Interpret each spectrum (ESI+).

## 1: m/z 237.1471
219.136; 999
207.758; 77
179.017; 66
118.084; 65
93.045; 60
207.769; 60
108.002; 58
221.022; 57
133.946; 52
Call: Precursor loses H2O to 219.136. No confident formula. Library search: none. Retention time: 32.7 min.

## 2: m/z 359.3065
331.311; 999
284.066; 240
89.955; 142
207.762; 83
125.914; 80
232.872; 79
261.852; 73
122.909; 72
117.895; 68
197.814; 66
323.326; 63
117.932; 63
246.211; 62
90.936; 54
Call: Best ion formula, uncertain: C23H39N2O+. Estimated probability 0.67. Retention time: 25.1 min.
Peak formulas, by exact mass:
- 331.311 C22H39N2+ loss of CO

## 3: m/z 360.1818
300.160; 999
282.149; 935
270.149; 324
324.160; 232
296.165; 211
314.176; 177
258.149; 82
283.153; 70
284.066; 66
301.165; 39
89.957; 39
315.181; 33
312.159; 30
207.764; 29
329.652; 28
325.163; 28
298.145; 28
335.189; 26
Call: Ion C20H26NO5+, likely [M+H]+ of C20H25NO5; structure open. Estimated probability 0.89. Retention time: 14.4 min.
Peak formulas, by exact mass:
- 324.160 C20H22NO3+ loss of 2 H2O
- 314.176 C19H24NO3+ loss of CH2O2
- 300.160 C18H22NO3+ loss of C2H4O2
- 296.165 C19H22NO2+ loss of CH2O2 + H2O
- 282.149 C18H20NO2+ loss of C2H6O3
- 270.149 C17H20NO2+ loss of C3H6O3
- 258.149 C16H20NO2+ loss of C4H6O3

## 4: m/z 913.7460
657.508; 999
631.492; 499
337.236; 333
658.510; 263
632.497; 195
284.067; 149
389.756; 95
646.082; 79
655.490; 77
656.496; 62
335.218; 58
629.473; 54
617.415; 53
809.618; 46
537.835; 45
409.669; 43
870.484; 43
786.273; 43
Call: Best ion formula, uncertain: C55H102NaO8+. Retention time: 32.2 min.
Peak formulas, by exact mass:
- 657.508 C39H70NaO6+
- 655.490 C39H68NaO6+
- 337.236 C18H34NaO4+

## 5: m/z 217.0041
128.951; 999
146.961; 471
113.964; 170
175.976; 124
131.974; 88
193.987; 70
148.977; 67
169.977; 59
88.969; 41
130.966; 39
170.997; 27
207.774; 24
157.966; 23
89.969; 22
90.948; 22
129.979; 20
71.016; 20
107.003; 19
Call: Reads as inorganic or metal-containing ion. Estimated probability 0.80. Retention time: 39.1 min.

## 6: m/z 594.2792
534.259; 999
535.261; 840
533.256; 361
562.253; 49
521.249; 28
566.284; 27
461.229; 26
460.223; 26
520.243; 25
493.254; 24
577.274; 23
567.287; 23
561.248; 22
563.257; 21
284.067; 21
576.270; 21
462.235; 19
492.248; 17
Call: Precursor loses C2H4O2 to 534.259. Candidate ion formulas, none certain: C34H39F3N3OS+ (91% of fragment height). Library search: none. Retention time: 35.7 min.

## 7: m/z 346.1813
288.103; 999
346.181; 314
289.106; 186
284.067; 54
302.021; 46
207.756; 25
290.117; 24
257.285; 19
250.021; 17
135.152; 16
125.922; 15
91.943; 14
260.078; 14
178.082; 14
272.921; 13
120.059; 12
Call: Best ion formula, uncertain: C23H24NO2+. Estimated probability 0.71. Retention time: 15.0 min.
Peak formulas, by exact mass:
- 346.181 C23H24NO2+ (precursor)
- 288.103 C19H14NO2+ loss of C4H10

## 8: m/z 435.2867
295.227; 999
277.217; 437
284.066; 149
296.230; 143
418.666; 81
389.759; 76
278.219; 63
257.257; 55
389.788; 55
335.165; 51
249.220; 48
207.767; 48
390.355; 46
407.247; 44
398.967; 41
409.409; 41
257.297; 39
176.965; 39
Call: Best ion formula, uncertain: C24H39N2O5+. Estimated probability 0.85. Retention time: 12.6 min.
Peak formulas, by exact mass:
- 295.227 C18H31O3+ loss of C6H8N2O2
- 277.217 C18H29O2+ loss of C6H10N2O3

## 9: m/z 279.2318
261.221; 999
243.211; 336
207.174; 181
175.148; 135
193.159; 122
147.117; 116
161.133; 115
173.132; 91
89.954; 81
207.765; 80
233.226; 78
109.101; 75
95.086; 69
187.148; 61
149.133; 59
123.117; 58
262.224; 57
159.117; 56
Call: Best ion formula, uncertain: C18H31O2+. Estimated probability 0.90. Retention time: 13.8 min.
Peak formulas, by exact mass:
- 261.221 C18H29O+ loss of H2O
- 243.211 C18H27+ loss of 2 H2O
- 207.174 C14H23O+ loss of C4H8O
- 193.159 C13H21O+ loss of C5H10O
- 175.148 C13H19+ loss of C5H12O2
- 161.133 C12H17+ loss of C6H14O2
- 149.133 C11H17+ loss of C7H14O2
- 147.117 C11H15+ loss of C7H16O2
- 123.117 C9H15+ loss of C9H16O2
- 109.101 C8H13+ loss of C10H18O2
- 95.086 C7H11+ loss of C11H20O2

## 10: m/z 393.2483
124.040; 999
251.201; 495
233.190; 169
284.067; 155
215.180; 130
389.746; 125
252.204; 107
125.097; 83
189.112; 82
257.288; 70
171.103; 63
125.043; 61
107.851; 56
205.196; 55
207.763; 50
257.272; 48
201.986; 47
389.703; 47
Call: Best ion formula, uncertain: C22H34NO5+. What was isolated is the M+1 isotope of that ion. Estimated probability 0.85. Retention time: 12.1 min.

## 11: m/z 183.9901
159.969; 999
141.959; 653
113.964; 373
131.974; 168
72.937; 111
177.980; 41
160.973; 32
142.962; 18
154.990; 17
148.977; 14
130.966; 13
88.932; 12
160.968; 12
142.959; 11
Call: Reads as inorganic or metal-containing ion. Estimated probability 0.80. Retention time: 38.4 min.

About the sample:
Species named by the depositors: Actinobacteria
Study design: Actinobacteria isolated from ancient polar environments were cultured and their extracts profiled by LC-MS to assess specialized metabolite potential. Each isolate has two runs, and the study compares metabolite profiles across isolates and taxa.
Preparation in this study: Bacterial isolates cultured, extracted, and analysed by LC-MS on a Thermo Exactive mass spectrometer with Dionex UltiMate 3000 U-HPLC.
Dataset: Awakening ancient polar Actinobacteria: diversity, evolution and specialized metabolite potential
